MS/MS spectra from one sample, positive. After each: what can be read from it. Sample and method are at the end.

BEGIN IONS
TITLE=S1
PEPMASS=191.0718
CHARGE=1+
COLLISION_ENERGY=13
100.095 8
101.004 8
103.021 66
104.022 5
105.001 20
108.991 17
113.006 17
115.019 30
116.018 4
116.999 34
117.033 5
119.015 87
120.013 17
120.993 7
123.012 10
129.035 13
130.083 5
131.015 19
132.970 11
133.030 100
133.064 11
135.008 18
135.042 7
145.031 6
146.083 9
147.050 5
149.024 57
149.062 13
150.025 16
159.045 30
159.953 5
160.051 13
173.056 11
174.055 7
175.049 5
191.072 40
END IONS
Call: Losses from the precursor: CH4O to 159.045, C3H6 to 149.024. No confident formula. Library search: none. Elutes at 755 s.

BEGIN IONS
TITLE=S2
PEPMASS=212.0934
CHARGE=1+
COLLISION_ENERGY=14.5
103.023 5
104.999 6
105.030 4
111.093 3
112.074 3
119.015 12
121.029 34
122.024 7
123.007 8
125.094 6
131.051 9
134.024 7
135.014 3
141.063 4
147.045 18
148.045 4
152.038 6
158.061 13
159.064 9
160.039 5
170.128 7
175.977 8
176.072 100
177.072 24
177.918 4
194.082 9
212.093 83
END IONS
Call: Losses from the precursor: 2 H2O to 176.072, 3 H2O to 158.061. No confident formula. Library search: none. Elutes at 757 s.

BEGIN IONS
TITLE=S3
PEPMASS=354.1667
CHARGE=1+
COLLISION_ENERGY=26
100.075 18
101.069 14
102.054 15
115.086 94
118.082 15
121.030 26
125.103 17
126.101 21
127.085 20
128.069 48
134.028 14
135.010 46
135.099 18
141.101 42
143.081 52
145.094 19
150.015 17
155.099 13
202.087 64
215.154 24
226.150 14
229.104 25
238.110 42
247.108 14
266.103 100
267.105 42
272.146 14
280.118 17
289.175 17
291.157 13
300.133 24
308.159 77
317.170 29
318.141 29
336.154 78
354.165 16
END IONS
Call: Fragments with one fitting formula: 128.069 C6H10NO2+, 127.085 C6H11N2O+, 126.101 C6H12N3+, 115.086 C5H11N2O+, 102.054 C4H8NO2+. No confident formula. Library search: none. Elutes at 758 s.

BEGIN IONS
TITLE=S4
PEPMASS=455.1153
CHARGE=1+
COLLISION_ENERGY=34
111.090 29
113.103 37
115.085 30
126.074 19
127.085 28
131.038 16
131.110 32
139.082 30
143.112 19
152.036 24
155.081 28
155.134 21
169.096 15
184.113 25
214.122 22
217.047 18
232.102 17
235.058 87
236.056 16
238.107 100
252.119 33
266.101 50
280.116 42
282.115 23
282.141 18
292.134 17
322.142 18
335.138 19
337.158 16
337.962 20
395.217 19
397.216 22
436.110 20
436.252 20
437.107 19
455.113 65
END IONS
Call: Fragments with one fitting formula: 127.085 C6H11N2O+. No confident formula. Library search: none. Elutes at 758 s.

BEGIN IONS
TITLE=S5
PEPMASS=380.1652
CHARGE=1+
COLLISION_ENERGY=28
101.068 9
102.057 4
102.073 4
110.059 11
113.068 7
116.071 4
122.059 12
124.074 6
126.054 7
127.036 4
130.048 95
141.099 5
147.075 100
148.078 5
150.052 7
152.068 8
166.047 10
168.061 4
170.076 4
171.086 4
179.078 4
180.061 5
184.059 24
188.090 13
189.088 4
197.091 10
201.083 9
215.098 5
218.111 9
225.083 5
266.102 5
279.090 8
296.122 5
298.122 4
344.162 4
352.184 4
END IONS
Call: Fragments with one fitting formula: 130.048 C5H8NO3+, 122.059 C7H8NO+, 110.059 C6H8NO+. No confident formula. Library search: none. Elutes at 760 s.

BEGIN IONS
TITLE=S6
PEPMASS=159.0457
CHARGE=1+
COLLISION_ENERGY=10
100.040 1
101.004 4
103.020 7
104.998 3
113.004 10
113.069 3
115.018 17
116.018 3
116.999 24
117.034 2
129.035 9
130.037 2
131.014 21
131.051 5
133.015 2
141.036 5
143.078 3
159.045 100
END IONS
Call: Losses from the precursor: C2H4 to 131.014, CH2O to 129.035, C3H6 to 116.999, C2H6O to 113.004. Fragments with one fitting formula: 113.069 C5H9N2O+. No confident formula. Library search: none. Elutes at 760 s.

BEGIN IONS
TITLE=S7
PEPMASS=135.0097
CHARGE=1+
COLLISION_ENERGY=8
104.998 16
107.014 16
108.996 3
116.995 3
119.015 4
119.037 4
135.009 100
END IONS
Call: Losses from the precursor: CO to 107.014, CH2O to 104.998. No confident formula. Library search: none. Elutes at 760 s.

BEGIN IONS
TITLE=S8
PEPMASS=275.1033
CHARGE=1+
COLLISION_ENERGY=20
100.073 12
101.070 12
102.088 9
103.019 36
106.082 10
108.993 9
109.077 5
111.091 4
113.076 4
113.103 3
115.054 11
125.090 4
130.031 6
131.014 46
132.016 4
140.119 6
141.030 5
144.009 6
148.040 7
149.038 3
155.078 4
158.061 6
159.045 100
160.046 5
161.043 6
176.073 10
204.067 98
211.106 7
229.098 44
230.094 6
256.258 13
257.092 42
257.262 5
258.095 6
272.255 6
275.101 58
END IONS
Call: Losses from the precursor: H2O to 257.092, CH2O2 to 229.098. Fragments with one fitting formula: 101.070 C4H9N2O+. No confident formula. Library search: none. Elutes at 760 s.

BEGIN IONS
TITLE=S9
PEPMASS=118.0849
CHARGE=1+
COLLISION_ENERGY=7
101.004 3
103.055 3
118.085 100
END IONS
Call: Composition C5H12NO2+; not identified further. A better scan would help confirm this. Elutes at 761 s.

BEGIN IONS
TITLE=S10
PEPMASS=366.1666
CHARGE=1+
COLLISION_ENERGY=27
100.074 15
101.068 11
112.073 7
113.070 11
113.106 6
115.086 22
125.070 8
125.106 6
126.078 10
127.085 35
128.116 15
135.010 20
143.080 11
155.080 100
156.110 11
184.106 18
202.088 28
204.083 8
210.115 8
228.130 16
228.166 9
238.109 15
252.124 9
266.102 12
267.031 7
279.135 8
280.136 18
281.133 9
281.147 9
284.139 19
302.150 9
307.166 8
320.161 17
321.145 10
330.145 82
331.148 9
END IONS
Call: Losses from the precursor: 2 H2O to 330.145, CH2O2 to 320.161. Fragments with one fitting formula: 155.080 C7H11N2O2+, 127.085 C6H11N2O+, 125.106 C7H13N2+, 115.086 C5H11N2O+, 113.106 C6H13N2+, 113.070 C5H9N2O+, 100.074 C5H10NO+. Formula candidates: C14H28N3O6S+, score 0.22. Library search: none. Elutes at 761 s.

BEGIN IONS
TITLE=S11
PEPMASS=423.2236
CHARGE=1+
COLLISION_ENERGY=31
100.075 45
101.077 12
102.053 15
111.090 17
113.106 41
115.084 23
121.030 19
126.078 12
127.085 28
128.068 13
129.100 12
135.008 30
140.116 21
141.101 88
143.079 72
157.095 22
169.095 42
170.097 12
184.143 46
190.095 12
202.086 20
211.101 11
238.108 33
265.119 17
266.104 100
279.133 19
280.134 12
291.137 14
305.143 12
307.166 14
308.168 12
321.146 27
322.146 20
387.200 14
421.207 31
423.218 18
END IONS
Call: Losses from the precursor: 2 H2O to 387.200. Fragments with one fitting formula: 169.095 C8H13N2O2+, 157.095 C7H13N2O2+, 113.106 C6H13N2+, 111.090 C6H11N2+, 102.053 C4H8NO2+, 100.075 C5H10NO+. No confident formula. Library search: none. Elutes at 762 s.

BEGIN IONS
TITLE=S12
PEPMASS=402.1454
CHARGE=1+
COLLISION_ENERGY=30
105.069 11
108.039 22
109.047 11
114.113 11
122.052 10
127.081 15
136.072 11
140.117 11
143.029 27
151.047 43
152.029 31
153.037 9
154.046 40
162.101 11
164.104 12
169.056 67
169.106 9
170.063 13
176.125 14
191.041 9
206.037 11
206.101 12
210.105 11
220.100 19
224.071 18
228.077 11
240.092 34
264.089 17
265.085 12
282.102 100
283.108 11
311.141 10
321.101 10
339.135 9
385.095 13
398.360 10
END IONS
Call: Losses from the precursor: C6H10O5 to 240.092. Fragments with one fitting formula: 140.117 C7H14N3+, 105.069 C8H9+. No confident formula. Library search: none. Elutes at 764 s.

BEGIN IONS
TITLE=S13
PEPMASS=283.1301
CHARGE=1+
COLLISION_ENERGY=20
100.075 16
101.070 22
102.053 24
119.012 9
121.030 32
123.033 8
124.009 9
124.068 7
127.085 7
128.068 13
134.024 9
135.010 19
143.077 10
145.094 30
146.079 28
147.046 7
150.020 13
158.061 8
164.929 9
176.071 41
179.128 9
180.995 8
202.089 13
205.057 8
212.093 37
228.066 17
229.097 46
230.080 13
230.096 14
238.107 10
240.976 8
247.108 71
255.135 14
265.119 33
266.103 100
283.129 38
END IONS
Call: Likely formula C10H22N2O5S ([M+H]+, ion C10H23N2O5S+). Estimated probability 0.75. Elutes at 764 s.
Assigned peaks: 100.075 C5H10NO+ | 101.070 C4H9N2O+ | 102.053 C4H8NO2+ | 121.030 C4H9O2S+ | 127.085 C6H11N2O+ | 135.010 C4H7O3S+ | 146.079 C6H12NO3+ | 147.046 C6H11O2S+ | 150.020 C4H8NO3S+ | 158.061 C7H12NOS+ | 212.093 C7H18NO4S+ (C3H5NO lost) | 229.097 C10H17N2O2S+ (3 H2O lost) | 247.108 C10H19N2O3S+ (2 H2O lost) | 255.135 C9H23N2O4S+ (CO lost) | 265.119 C10H21N2O4S+ (H2O lost) | 266.103 C10H20NO5S+ (NH3 lost) | 283.129 precursor

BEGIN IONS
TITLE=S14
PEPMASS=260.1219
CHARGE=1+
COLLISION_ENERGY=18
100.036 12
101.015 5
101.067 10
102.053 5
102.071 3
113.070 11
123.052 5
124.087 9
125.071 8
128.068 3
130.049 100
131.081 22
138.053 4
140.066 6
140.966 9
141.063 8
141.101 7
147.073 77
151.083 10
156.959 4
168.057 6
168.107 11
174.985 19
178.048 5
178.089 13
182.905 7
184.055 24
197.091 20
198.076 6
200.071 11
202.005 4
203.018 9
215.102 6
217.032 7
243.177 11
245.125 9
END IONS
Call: Likely formula C10H17N3O5 ([M+H]+, ion C10H18N3O5+). Elutes at 764 s.

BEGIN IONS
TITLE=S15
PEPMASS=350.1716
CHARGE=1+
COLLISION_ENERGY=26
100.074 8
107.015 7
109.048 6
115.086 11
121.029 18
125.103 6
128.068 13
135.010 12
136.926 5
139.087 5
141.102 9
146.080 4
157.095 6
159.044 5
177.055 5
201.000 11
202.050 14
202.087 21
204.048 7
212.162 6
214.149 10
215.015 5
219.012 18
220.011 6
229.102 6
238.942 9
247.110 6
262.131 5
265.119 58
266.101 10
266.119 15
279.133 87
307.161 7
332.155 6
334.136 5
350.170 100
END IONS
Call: Fragments with one fitting formula: 109.048 C3H9O4+, 100.074 C5H10NO+. No confident formula. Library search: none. Elutes at 764 s.

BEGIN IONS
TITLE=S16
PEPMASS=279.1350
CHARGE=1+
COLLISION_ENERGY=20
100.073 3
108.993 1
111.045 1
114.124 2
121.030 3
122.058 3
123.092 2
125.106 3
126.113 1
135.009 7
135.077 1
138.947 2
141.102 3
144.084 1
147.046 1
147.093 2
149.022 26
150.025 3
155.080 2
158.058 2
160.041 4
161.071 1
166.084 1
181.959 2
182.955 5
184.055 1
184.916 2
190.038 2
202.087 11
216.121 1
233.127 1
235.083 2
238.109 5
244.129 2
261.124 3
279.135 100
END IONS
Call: Losses from the precursor: H2O to 261.124. Formula candidates: C11H23N2O4S+, score 0.88. Top candidate: [M+H]+ of C11H22N2O4S. If C11H23N2O4S+: fragment formulas: 261.124 C11H21N2O3S+, 238.109 C9H20NO4S+, 216.121 C10H18NO4+, 202.087 C9H16NO2S+, 166.084 C9H12NO2+, 160.041 C6H10NO2S+, 155.080 C7H11N2O2+, 149.022 C8H5O3+, 147.093 C6H15N2S+, 147.046 C6H11O2S+, 135.009 C4H7O3S+, 125.106 C7H13N2+, 122.058 C7H8NO+, 121.030 C4H9O2S+. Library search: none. Elutes at 764 s.

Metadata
Source: Homo sapiens
Acquired on: Agilent 6550 QTOF
Method: HILIC positive mode
Material: follicular fluid
Sample: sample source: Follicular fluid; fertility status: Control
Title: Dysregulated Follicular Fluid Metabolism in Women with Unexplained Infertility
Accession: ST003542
